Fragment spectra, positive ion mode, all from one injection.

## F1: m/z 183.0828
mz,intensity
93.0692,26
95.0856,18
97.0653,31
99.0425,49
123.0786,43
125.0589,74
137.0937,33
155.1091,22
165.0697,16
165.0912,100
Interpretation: By mass alone: 97.0653 C6H9O+, 95.0856 C7H11+, 93.0692 C7H9+. Formula: undetermined. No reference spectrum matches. Retention time: 1.5 min.

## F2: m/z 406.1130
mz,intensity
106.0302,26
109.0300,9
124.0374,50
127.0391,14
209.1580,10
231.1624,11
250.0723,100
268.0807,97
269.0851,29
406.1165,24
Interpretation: By mass alone: 127.0391 C6H7O3+. Formula: undetermined. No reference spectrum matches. Retention time: 2.7 min.

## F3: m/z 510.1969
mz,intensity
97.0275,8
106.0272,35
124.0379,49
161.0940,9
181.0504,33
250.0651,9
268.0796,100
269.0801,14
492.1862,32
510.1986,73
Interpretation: Precursor loses H2O to 492.1862. Formula: undetermined. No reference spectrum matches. Retention time: 3.0 min.

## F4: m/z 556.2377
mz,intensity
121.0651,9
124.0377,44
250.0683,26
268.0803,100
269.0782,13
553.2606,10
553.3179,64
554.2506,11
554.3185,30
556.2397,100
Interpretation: By mass alone: 121.0651 C8H9O+. Formula: undetermined. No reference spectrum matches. Retention time: 3.1 min.

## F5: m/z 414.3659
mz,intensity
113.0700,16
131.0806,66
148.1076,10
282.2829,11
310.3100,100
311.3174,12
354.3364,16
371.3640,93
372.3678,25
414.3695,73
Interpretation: By mass alone: 148.1076 C5H14N3O2+, 131.0806 C5H11N2O2+, 113.0700 C5H9N2O+. Formula: undetermined. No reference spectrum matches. Retention time: 6.8 min.
